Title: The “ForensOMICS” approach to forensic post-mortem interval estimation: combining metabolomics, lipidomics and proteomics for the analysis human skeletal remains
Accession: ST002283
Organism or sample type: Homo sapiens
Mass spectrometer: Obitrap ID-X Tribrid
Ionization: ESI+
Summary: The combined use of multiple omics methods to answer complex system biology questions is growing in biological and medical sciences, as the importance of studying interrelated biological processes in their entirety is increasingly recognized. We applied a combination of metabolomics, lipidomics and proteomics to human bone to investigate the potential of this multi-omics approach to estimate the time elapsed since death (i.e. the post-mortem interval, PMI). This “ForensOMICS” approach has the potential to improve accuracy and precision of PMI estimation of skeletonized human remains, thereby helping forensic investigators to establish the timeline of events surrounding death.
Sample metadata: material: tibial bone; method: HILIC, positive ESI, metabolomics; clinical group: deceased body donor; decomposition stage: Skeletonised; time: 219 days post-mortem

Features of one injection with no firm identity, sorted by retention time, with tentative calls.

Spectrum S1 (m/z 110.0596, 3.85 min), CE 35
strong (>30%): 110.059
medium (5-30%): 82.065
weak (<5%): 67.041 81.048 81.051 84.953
C6H8NO+; most likely C6H7NO as [M+H]+. No structure assigned. (p = 0.85).
Peak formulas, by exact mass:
  82.065 C5H8N+ loss of CO
  110.059 C6H8NO+ precursor
Possible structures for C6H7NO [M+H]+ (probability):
  Cn1cccc1C=O (0.41)
  5-methyl-4-methylidene-2H-pyrrol-3-one, C=C1C(=O)CN=C1C (0.04)
  not listed (0.55)

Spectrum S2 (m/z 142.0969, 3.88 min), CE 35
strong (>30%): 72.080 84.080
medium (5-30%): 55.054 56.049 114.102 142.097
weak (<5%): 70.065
C6H12N3O+; most likely C6H11N3O as [M+H]+. No structure assigned. (p = 0.88).
Peak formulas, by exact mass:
  55.054 C4H7+ loss of C2H5N3O
  56.049 C3H6N+ loss of C3H6N2O
  70.065 C4H8N+ loss of C2H4N2O
  72.080 C4H10N+ loss of C2H2N2O
  84.080 C5H10N+ loss of CH2N2O
  114.102 C5H12N3+ loss of CO
  142.097 C6H12N3O+ precursor
Possible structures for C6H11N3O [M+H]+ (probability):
  2-amino-4-propan-2-yl-1,4-dihydroimidazol-5-one, CC(C)C1N=C(N)NC1=O (0.04)
  2-amino-4-propyl-1,4-dihydroimidazol-5-one, CCCC1N=C(N)NC1=O (0.03)
  4-amino-5-ethyl-5-methyl-1H-imidazol-2-one, CCC1(C)NC(=O)N=C1N (0.03)
  2-amino-4-ethyl-4-methyl-1H-imidazol-5-one, CCC1(C)N=C(N)NC1=O (0.03)
  not listed (0.87)

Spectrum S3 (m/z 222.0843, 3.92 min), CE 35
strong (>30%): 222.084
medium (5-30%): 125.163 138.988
Composition C8H13N3NaO3+; not identified further. Another ion of the same compound would help confirm this.
